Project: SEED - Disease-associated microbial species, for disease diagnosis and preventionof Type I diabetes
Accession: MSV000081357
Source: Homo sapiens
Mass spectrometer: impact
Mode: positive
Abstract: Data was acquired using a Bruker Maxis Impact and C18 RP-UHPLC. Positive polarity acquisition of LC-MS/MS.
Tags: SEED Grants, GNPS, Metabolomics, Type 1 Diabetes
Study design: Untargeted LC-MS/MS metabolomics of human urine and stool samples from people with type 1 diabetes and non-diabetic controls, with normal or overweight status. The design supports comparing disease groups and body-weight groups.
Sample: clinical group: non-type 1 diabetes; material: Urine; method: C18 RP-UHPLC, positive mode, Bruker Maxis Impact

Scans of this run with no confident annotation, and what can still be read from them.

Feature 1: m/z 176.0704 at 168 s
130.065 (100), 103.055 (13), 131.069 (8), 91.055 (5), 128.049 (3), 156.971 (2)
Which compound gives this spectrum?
Tentatively Indole-3-acetic acid, O=C(O)Cc1c[nH]c2ccccc12 (C10H9NO2, [M+H]+). Class: Indoles and derivatives. (p = 0.54).
Assigned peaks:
130.065: C9H8N+ (CH2O2 lost)
103.055: C8H7+ (C2H3NO2 lost)
Ranked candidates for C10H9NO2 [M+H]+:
Indole-3-acetic acid, O=C(O)Cc1c[nH]c2ccccc12: 54%
other: 46%

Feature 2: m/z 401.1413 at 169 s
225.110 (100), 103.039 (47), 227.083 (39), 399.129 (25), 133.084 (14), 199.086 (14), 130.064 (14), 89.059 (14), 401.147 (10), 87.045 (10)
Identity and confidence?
Likely formula C16H26O10 ([M+Na]+, ion C16H26NaO10+). Another ion of the same compound would help confirm this. (p = 0.86).
Assigned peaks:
225.110: C10H18NaO4+ (C6H8O6 lost)
103.039: C4H7O3+
89.059: C4H9O2+

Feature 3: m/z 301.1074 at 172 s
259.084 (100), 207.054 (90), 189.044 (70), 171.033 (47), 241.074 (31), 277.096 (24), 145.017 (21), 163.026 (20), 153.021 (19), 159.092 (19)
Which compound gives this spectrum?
Formula: undetermined. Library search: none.

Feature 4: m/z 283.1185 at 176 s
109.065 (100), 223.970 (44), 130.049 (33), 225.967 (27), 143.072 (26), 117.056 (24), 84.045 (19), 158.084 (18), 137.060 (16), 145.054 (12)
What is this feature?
Precursor loses C6H10O4 to 137.060. Small ions: 84.045 C4H6NO+. Commonly read as 84.045 (glutamate or glutamine fragment), though other structures fit. Formula: undetermined. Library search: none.

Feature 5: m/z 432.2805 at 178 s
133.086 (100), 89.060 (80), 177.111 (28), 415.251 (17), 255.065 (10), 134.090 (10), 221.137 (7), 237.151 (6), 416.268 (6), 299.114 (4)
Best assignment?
Likely Nonaethylene glycol, OCCOCCOCCOCCOCCOCCOCCOCCOCCO (C18H38O10, [M+NH4]+). Class: Organooxygen compounds. (p = 0.84).
Assigned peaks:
415.251: C18H39O10+ (NH3 lost)
177.111: C8H17O4+
133.086: C6H13O3+
89.060: C4H9O2+
Ranked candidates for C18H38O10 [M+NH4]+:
Nonaethylene glycol, OCCOCCOCCOCCOCCOCCOCCOCCOCCO: 84%
other: 16%

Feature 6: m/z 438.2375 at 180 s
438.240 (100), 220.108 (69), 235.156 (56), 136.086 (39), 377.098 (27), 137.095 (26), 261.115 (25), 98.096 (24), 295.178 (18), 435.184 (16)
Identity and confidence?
Small ions: 136.086 C7H10N3+, 98.096 C6H12N+. Formula: undetermined. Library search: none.

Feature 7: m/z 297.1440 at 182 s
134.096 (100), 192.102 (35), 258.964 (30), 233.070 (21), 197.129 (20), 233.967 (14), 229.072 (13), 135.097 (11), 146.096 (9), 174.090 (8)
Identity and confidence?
Likely formula C14H20N2O5 ([M+H]+, ion C14H21N2O5+). Class: Carboxylic acids and derivatives. This scan alone may not settle the call. (p = 0.89).
Assigned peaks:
233.070: C12H11NO4+•
229.072: C13H11NO3+•
197.129: C10H17N2O2+ (C4H4O3 lost)
192.102: C11H14NO2+ (C3H7NO3 lost)
146.096: C10H12N+ (C4H9NO5 lost)
134.096: C9H12N+ (C5H9NO5 lost)
Ranked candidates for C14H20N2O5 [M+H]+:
CC(=O)NC(CCCCn1cccc1C(=O)CO)C(=O)O (in silico): 9%
CC(=O)NC(CCCCn1c(C=O)ccc1CO)C(=O)O (in silico): 3%
other: 88%

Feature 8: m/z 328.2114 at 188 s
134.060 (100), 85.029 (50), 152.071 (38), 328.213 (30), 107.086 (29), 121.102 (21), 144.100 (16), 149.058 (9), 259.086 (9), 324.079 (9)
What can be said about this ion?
Best ion formula, uncertain: C17H30NO5+. Class: Fatty Acyls. This scan alone may not settle the call. (p = 0.89).
Assigned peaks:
328.213: precursor
152.071: C8H10NO2+ (C9H20O3 lost)
134.060: C8H8NO+ (C9H22O4 lost)
121.102: C9H13+
107.086: C8H11+
85.029: C4H5O2+

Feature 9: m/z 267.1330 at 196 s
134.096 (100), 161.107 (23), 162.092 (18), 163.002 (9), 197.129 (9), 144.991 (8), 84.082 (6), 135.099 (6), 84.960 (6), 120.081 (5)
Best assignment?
Likely formula C13H18N2O4 ([M+H]+, ion C13H19N2O4+). This scan alone may not settle the call. (p = 0.78).
Assigned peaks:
197.129: C10H17N2O2+ (C3H2O2 lost)
162.092: C10H12NO+ (C3H7NO3 lost)
161.107: C10H13N2+ (C3H6O4 lost)
134.096: C9H12N+ (C4H7NO4 lost)
120.081: C8H10N+ (C5H9NO4 lost)
84.082: C5H10N+ (C8H9NO4 lost)
Ranked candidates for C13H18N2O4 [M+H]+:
CC(=O)NC(CCCCn1cccc1C=O)C(=O)O (in silico): 16%
other: 84%

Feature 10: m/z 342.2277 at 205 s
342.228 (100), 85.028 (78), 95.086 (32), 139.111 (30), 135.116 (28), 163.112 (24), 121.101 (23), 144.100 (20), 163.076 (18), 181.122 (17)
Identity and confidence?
Tentatively the lipid CAR 11:2;O (C18H31NO5, [M+H]+). (p = 0.72).
Assigned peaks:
342.228: precursor
181.122: C11H17O2+ (C7H15NO3 lost)
163.112: C11H15O+ (C7H17NO4 lost)
163.076: C10H11O2+ (C8H21NO3 lost)
139.111: C9H15O+
135.116: C10H15+
121.101: C9H13+
95.086: C7H11+
85.028: C4H5O2+

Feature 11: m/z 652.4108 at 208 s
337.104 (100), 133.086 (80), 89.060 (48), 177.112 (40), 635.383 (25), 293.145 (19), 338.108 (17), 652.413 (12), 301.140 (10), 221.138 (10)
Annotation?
Composition C28H62NO15+; not identified further. Class: Organooxygen compounds. (p = 0.98).
Assigned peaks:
652.413: precursor
635.383: C28H59O15+ (NH3 lost)
221.138: C10H21O5+
177.112: C8H17O4+
133.086: C6H13O3+
89.060: C4H9O2+

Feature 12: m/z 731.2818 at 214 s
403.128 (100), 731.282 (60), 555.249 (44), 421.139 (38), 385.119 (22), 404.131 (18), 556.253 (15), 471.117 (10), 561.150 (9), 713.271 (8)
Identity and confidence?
Precursor loses C6H8O6 to 555.249. Candidate ion formulas, none certain: C39H43N2O12+ (100% of fragment height). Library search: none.

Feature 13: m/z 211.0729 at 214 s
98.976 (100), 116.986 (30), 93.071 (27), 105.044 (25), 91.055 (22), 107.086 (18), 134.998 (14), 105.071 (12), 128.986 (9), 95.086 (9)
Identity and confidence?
Small ions: 107.086 C8H11+, 105.071 C8H9+, 105.044 C6H5N2+, 93.071 C7H9+. Formula: undetermined. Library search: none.

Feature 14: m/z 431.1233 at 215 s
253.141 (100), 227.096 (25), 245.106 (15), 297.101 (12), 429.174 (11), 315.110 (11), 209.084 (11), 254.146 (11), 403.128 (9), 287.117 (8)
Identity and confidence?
Reads as metal adduct ion. This scan alone may not settle the call. (p = 0.73)

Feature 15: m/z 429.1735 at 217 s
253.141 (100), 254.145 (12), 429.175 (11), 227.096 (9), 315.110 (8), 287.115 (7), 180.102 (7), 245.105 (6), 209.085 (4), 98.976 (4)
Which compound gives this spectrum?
Likely formula C18H30O10 ([M+Na]+, ion C18H30NaO10+). This scan alone may not settle the call. (p = 0.88).
Assigned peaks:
429.175: precursor
253.141: C12H22NaO4+ (C6H8O6 lost)

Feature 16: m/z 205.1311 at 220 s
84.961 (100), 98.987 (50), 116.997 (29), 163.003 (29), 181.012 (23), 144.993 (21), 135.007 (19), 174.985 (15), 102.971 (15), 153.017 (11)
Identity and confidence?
Reads as inorganic or metal-containing ion. This scan alone may not settle the call. (p = 0.77)

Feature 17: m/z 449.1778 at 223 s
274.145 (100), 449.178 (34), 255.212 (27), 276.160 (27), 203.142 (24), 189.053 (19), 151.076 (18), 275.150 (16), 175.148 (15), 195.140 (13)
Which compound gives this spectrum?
Formula: undetermined. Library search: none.

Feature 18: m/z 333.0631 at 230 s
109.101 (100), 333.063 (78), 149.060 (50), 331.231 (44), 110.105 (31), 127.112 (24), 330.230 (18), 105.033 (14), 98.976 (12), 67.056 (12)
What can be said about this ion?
Reads as inorganic or metal-containing ion. This scan alone may not settle the call. (p = 0.78)

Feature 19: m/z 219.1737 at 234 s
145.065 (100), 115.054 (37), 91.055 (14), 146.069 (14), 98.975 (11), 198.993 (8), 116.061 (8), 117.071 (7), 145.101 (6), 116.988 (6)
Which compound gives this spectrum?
Best ion formula, uncertain: C15H23O+. Much of the strong signal is not assigned to this ion.

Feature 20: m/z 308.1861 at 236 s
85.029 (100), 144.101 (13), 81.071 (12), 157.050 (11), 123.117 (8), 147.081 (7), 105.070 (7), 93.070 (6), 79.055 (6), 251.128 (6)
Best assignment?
Tentatively the lipid CAR 10:4 (C17H25NO4, [M+H]+). (p = 0.52).
Assigned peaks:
251.128: C14H19O4+ (C3H7N lost)
157.050: C7H9O4+ (C10H17N lost)
147.081: C10H11O+ (C7H15NO3 lost)
144.101: C7H14NO2+ (C10H12O2 lost)
123.117: C9H15+ (C8H11NO4 lost)
105.070: C8H9+
93.070: C7H9+
85.029: C4H5O2+
81.071: C6H9+

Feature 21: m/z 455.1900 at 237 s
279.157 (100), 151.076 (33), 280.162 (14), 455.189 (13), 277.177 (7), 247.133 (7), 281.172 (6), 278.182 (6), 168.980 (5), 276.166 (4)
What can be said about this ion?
Best ion formula, uncertain: C20H32NaO10+. This scan alone may not settle the call. (p = 0.78).
Assigned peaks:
455.189: precursor
281.172: C14H26NaO4+ (C6H6O6 lost)
279.157: C14H24NaO4+ (C6H8O6 lost)
277.177: C15H26NaO3+ (C5H6O7 lost)
247.133: C15H19O3+
151.076: C9H11O2+

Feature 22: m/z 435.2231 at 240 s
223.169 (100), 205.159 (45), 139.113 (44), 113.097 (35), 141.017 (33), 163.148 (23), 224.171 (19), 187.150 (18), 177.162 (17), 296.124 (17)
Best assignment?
Best ion formula, uncertain: C20H35O10+. (p = 0.50).
Assigned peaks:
223.169: C14H23O2+
205.159: C14H21O+
163.148: C12H19+
139.113: C9H15O+
113.097: C7H13O+

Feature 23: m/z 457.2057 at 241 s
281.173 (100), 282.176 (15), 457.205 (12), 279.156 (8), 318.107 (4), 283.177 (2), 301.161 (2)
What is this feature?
Likely formula C20H34O10 ([M+Na]+, ion C20H34NaO10+). Another ion of the same compound would help confirm this. (p = 0.87).
Assigned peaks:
457.205: precursor
281.173: C14H26NaO4+ (C6H8O6 lost)
279.156: C14H24NaO4+ (C6H10O6 lost)

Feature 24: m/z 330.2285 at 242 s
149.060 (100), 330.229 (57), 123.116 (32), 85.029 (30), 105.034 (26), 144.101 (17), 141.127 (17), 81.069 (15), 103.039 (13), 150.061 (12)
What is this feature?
Tentatively the lipid CAR 10:1;O (C17H31NO5, [M+H]+). (p = 0.50).
Assigned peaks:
330.229: precursor
149.060: C9H9O2+ (C8H23NO3 lost)
144.101: C7H14NO2+ (C10H18O3 lost)
141.127: C9H17O+ (C8H15NO4 lost)
123.116: C9H15+
105.034: C7H5O+
103.039: C4H7O3+
85.029: C4H5O2+
81.069: C6H9+

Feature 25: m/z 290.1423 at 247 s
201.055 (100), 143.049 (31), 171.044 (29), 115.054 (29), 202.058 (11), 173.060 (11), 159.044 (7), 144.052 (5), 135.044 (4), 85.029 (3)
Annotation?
Best ion formula, uncertain: C13H24NO4S+. This scan alone may not settle the call. Much of the strong signal is not assigned to this ion.

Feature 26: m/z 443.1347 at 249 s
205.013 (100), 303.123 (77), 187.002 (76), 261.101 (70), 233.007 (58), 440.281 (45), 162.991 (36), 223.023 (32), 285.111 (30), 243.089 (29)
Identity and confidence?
Formula: undetermined. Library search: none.

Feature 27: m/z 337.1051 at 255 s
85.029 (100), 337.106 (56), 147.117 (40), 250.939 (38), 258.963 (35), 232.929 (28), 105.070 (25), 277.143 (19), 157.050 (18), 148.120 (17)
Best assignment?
Tentatively Diethylene glycol dibenzoate, O=C(OCCOCCOC(=O)c1ccccc1)c1ccccc1 (C18H18O5, [M+Na]+). Another ion of the same compound would help confirm this. (p = 0.62).
Assigned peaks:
337.106: precursor
157.050: C7H9O4+ (C11H9NaO lost)
147.117: C11H15+ (C7H3NaO5 lost)
105.070: C8H9+
85.029: C4H5O2+

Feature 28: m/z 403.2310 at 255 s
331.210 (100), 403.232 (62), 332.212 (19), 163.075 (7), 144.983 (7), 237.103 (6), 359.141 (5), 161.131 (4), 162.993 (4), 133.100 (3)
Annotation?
Likely formula C18H36O8 ([M+Na]+, ion C18H36NaO8+). (p = 0.81).
Assigned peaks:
403.232: precursor
163.075: C10H11O2+
Ranked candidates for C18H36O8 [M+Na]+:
CC(O)COC(C)COC(C)COC(C)COC(C)COCCC(=O)O: 30%
CCC(C)COCCOCCOCCOCCOCCOCCC(=O)O: 12%
CC(O)COC(C)COC(C)COC(C)COC(C)COC(C)C(=O)O (in silico): 3%
other: 55%

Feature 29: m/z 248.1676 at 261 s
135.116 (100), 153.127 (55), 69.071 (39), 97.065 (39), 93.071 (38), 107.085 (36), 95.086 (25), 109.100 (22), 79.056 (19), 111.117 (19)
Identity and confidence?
Composition C12H26NO2S+; not identified further. This scan alone may not settle the call. (p = 0.96).
Assigned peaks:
153.127: C10H17O+ (C2H9NOS lost)
135.116: C10H15+ (C2H11NO2S lost)
111.117: C8H15+ (C4H11NO2S lost)
109.100: C8H13+ (C4H13NO2S lost)
107.085: C8H11+ (C4H15NO2S lost)
97.065: C6H9O+ (C6H17NOS lost)
95.086: C7H11+ (C5H15NO2S lost)
93.071: C7H9+ (C5H17NO2S lost)

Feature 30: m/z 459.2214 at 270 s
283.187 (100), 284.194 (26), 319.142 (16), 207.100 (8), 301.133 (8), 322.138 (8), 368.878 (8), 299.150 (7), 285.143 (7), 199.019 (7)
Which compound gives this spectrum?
Likely formula C20H36O10 ([M+Na]+, ion C20H36NaO10+). (p = 0.76).
Assigned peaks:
299.150: C15H23O6+ (C5H13NaO4 lost)
283.187: C14H28NaO4+ (C6H8O6 lost)
207.100: C10H16NaO3+

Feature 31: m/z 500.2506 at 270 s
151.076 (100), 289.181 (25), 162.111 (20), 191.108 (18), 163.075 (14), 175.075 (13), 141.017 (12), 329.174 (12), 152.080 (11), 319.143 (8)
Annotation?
Likely formula C24H34O10 ([M+NH4]+, ion C24H38NO10+). This scan alone may not settle the call. (p = 0.84).
Assigned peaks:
289.181: C18H25O3+
175.075: C11H11O2+
163.075: C10H11O2+
151.076: C9H11O2+

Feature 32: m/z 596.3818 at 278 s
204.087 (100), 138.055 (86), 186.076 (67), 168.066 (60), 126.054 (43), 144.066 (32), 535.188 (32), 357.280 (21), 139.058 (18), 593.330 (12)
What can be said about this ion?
Tentatively CC(=O)NC1C(OC2CC3C4CCC(C(C)CCC(=O)O)C4(C)CCC3C3(C)CCC(O)CC23)OC(CO)C(O)C1O or a related isomer (C32H53NO9, [M+H]+). Class: Steroids and steroid derivatives. (p = 0.52).
Assigned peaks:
357.280: C24H37O2+
204.087: C8H14NO5+
186.076: C8H12NO4+
168.066: C8H10NO3+
144.066: C6H10NO3+
138.055: C7H8NO2+
126.054: C6H8NO2+
Ranked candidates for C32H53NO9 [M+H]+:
CC(=O)NC1C(OC2CC3C4CCC(C(C)CCC(=O)O)C4(C)CCC3C3(C)CCC(O)CC23)OC(CO)C(O)C1O: 11%
CC(=O)NC1C(OC2CCC3(C)C(C2)CC(O)C2C3CCC3(C)C(C(C)CCC(=O)O)CCC23)OC(CO)C(O)C1O: 8%
CC(=O)NC1C(OC2CC3CC(O)CCC3(C)C3CCC4(C)C(C(C)CCC(=O)O)CCC4C23)OC(CO)C(O)C1O: 5%
CC(=O)NC1C(OC2CCC3(C)C(CCC4C3CC(O)C3(C)C(C(C)CCC(=O)O)CCC43)C2)OC(CO)C(O)C1O: 5%
CC(=O)NC1C(OC2CCC3(C)C(C2)C(O)CC2C4CCC(C(C)CCC(=O)O)C4(C)CCC23)OC(CO)C(O)C1O: 4%
other: 67%

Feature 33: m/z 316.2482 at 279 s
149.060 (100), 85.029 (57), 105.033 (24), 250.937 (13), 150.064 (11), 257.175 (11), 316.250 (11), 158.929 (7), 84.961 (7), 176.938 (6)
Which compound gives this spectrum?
Composition C17H34NO4+; not identified further. Class: Fatty Acyls. This scan alone may not settle the call. (p = 0.97).
Assigned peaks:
316.250: precursor
257.175: C14H25O4+ (C3H9N lost)
149.060: C9H9O2+ (C8H25NO2 lost)
105.033: C7H5O+
85.029: C4H5O2+

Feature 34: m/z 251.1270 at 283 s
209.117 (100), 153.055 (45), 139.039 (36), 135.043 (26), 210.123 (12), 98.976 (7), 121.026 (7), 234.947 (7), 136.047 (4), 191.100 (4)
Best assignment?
Likely formula C14H18O4 ([M+H]+, ion C14H19O4+). (p = 0.79).
Assigned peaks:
209.117: C12H17O3+ (C2H2O lost)
153.055: C8H9O3+ (C6H10O lost)
139.039: C7H7O3+ (C7H12O lost)
